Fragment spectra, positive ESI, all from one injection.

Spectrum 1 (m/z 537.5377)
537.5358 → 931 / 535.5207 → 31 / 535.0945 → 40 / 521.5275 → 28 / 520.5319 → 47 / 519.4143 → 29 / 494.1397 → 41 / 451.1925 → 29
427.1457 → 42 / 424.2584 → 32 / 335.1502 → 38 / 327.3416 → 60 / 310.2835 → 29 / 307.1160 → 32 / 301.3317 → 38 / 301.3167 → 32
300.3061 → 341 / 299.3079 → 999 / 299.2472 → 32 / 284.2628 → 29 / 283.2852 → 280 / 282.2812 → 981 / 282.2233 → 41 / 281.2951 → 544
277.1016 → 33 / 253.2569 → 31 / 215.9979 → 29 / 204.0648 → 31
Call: The ion is C34H69N2O2+. This scan alone may not settle the call. Eluted at 447 s.

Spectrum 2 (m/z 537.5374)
537.5350 → 704 "C34H69N2O2+ (precursor)" / 535.4214 → 24 / 535.2661 → 24 / 519.5137 → 49 / 517.4958 → 24 / 397.0694 → 23 / 360.2120 → 20 / 301.3124 → 50
300.7794 → 21 / 300.3123 → 143 / 299.3067 → 901 "C18H39N2O+" / 284.2885 → 24 / 283.7093 → 24 / 283.2844 → 111 / 282.2803 → 999 "C18H36NO+" / 281.2954 → 397 "C18H37N2+"
268.0901 → 28 / 245.0134 → 23 / 123.0796 → 31
Call: Tentatively N-[2-(hexadecanoylamino)ethyl]hexadecanamide, CCCCCCCCCCCCCCCC(=O)NCCNC(=O)CCCCCCCCCCCCCCC or a related isomer (C34H68N2O2, [M+H]+). Likely class: Fatty Acyls. Eluted at 446 s.
Structure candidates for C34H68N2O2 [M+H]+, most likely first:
  N-[2-(hexadecanoylamino)ethyl]hexadecanamide, CCCCCCCCCCCCCCCC(=O)NCCNC(=O)CCCCCCCCCCCCCCC (0.65)
  none of these (0.35)

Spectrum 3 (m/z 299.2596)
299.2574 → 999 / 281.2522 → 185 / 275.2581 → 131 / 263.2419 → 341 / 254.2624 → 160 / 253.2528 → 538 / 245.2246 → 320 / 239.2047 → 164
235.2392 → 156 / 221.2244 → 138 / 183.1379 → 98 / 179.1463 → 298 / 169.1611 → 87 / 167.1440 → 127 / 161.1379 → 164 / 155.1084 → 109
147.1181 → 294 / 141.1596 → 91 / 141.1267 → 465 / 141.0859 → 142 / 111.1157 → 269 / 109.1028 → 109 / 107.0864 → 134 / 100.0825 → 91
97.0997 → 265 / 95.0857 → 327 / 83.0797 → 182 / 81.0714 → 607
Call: The ion is C18H35O3+. This scan alone may not settle the call. Eluted at 338 s.

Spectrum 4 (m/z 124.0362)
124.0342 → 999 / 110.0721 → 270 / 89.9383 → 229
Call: Tentative composition C4H7NNaO2+. This scan alone may not settle the call. Eluted at 457 s.

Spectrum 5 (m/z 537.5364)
537.5411 → 385 "C34H69N2O2+ (precursor)" / 519.5215 → 38 / 519.3392 → 22 / 476.8301 → 29 / 419.2333 → 22 / 387.1716 → 22 / 355.0751 → 23 / 327.8853 → 21
301.3121 → 32 / 300.3091 → 177 / 299.3068 → 773 "C18H39N2O+" / 293.1577 → 27 / 284.2849 → 41 / 283.2828 → 259 / 282.2795 → 999 "C18H36NO+" / 281.2949 → 423 "C18H37N2+"
251.0334 → 24 / 195.1065 → 21 / 195.0387 → 28 / 186.9606 → 22 / 152.1476 → 22
Call: Tentatively N-[2-(hexadecanoylamino)ethyl]hexadecanamide, CCCCCCCCCCCCCCCC(=O)NCCNC(=O)CCCCCCCCCCCCCCC or a related isomer (C34H68N2O2, [M+H]+). Likely class: Fatty Acyls. This scan alone may not settle the call. Eluted at 448 s.
Structure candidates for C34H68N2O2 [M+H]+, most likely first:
  N-[2-(hexadecanoylamino)ethyl]hexadecanamide, CCCCCCCCCCCCCCCC(=O)NCCNC(=O)CCCCCCCCCCCCCCC (0.63)
  none of these (0.37)

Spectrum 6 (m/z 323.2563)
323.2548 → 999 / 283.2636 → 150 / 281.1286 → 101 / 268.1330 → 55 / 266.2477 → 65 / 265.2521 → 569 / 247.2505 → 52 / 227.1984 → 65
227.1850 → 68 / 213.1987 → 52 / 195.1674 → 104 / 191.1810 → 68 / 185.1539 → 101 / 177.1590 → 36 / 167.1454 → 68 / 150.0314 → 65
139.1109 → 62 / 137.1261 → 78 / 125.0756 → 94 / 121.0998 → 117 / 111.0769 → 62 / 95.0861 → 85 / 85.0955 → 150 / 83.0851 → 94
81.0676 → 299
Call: Small ions: 95.0861 C7H11+, 83.0851 C6H11+. Eluted at 327 s.

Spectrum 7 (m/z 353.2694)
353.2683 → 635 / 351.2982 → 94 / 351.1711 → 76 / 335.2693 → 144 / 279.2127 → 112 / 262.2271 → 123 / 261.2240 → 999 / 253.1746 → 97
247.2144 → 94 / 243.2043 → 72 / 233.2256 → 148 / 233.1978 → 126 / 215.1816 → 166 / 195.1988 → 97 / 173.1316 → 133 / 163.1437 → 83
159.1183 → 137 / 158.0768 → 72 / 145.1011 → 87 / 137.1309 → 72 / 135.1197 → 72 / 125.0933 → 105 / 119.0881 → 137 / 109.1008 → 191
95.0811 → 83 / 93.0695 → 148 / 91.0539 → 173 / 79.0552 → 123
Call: The ion is C21H37O4+. Eluted at 331 s.

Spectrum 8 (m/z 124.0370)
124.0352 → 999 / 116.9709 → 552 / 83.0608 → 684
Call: Tentative composition C4H7NNaO2+. This scan alone may not settle the call. Eluted at 439 s.

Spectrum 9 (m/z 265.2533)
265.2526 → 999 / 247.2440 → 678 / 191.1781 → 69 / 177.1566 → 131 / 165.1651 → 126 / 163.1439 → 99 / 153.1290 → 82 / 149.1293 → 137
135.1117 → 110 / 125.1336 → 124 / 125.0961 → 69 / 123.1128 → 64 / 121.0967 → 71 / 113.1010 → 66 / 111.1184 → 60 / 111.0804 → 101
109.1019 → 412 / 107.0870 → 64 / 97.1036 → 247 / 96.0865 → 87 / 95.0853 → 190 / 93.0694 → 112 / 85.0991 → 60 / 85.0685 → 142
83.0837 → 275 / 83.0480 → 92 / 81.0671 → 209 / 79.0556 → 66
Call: The ion is C18H33O+. Eluted at 326 s.

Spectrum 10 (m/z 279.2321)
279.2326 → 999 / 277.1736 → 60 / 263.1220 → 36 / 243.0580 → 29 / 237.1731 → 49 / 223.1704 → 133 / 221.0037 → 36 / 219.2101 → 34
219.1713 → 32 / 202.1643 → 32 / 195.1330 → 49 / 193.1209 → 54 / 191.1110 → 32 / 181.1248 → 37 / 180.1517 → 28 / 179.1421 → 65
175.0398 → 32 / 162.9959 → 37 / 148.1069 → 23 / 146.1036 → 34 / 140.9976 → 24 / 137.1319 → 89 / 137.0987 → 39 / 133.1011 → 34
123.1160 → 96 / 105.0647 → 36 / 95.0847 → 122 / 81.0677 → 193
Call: Likely formula C18H30O2 ([M+H]+, ion C18H31O2+). Eluted at 361 s.

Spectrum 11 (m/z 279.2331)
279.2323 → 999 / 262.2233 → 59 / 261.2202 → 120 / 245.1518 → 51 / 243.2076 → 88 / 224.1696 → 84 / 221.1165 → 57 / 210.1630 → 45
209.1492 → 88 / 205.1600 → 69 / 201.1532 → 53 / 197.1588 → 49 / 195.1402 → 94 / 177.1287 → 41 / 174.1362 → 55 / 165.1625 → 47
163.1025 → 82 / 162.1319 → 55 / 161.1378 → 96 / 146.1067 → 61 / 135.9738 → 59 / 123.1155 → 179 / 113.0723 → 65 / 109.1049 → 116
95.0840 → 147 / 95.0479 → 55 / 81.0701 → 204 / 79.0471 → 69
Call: Tentatively the lipid FA 18:3 (C18H30O2, [M+H]+). Eluted at 360 s.

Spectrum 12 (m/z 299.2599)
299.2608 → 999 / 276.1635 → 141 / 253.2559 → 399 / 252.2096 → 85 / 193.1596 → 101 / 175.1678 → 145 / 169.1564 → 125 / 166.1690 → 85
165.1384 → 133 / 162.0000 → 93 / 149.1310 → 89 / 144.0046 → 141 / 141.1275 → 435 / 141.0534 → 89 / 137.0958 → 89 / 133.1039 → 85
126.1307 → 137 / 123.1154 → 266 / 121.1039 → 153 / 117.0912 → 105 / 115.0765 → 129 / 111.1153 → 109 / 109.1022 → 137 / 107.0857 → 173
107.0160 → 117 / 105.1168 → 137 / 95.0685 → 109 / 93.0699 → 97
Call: Small ions: 93.0699 C7H9+. Eluted at 337 s.

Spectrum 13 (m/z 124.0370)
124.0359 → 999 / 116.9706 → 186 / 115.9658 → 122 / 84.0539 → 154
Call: Tentative composition C4H7NNaO2+. This scan alone may not settle the call. Eluted at 408 s.

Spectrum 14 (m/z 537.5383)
537.5359 → 719 "C34H69N2O2+ (precursor)" / 519.5251 → 21 / 310.3060 → 31 / 301.2979 → 21 / 300.3094 → 102 / 299.3060 → 901 "C18H39N2O+" / 299.2578 → 31 / 283.2829 → 126
282.2794 → 999 "C18H36NO+" / 282.1184 → 29 / 281.2959 → 378 "C18H37N2+" / 254.2471 → 40
Call: Tentatively N-[2-(hexadecanoylamino)ethyl]hexadecanamide, CCCCCCCCCCCCCCCC(=O)NCCNC(=O)CCCCCCCCCCCCCCC or a related isomer (C34H68N2O2, [M+H]+). Likely class: Fatty Acyls. Eluted at 448 s.
Structure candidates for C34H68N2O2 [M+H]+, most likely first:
  N-[2-(hexadecanoylamino)ethyl]hexadecanamide, CCCCCCCCCCCCCCCC(=O)NCCNC(=O)CCCCCCCCCCCCCCC (0.65)
  none of these (0.35)

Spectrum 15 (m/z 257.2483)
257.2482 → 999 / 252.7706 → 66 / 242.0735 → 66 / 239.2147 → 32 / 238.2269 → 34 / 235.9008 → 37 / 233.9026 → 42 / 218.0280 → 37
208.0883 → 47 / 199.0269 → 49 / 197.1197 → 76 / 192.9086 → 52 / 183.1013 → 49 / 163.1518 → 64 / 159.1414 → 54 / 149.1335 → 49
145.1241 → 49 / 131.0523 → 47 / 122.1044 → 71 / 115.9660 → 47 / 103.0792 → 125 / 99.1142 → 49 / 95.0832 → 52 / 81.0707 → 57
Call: The ion is C16H33O2+. This scan alone may not settle the call. Eluted at 411 s.

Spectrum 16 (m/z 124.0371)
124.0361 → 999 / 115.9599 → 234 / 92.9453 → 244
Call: Tentative composition C4H7NNaO2+. This scan alone may not settle the call. Eluted at 395 s.

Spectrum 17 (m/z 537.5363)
537.5347 → 469 "C34H69N2O2+ (precursor)" / 419.2263 → 20 / 381.3182 → 21 / 300.3125 → 95 / 299.3065 → 867 "C18H39N2O+" / 284.2893 → 25 / 283.2838 → 222 / 282.2804 → 999 "C18H36NO+"
281.2969 → 353 / 271.2763 → 25 / 254.2492 → 23 / 211.0871 → 22 / 210.1226 → 27 / 195.1034 → 27
Call: Tentatively N-[2-(hexadecanoylamino)ethyl]hexadecanamide, CCCCCCCCCCCCCCCC(=O)NCCNC(=O)CCCCCCCCCCCCCCC or a related isomer (C34H68N2O2, [M+H]+). Likely class: Fatty Acyls. Eluted at 449 s.
Structure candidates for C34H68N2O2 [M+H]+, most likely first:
  N-[2-(hexadecanoylamino)ethyl]hexadecanamide, CCCCCCCCCCCCCCCC(=O)NCCNC(=O)CCCCCCCCCCCCCCC (0.66)
  none of these (0.34)

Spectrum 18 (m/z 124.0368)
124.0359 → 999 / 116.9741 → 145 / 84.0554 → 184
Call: Tentative composition C4H7NNaO2+. This scan alone may not settle the call. Eluted at 434 s.

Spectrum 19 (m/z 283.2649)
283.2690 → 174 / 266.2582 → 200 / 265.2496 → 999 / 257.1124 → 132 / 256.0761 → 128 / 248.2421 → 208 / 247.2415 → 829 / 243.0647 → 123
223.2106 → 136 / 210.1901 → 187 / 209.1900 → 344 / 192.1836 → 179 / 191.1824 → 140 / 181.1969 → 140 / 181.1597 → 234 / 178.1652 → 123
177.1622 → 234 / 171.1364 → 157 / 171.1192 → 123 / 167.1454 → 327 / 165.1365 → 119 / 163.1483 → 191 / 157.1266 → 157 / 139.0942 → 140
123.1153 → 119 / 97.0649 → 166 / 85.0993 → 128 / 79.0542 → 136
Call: The ion is C18H35O2+. Some main peaks are unassigned, so the spectrum may be mixed. Eluted at 329 s.
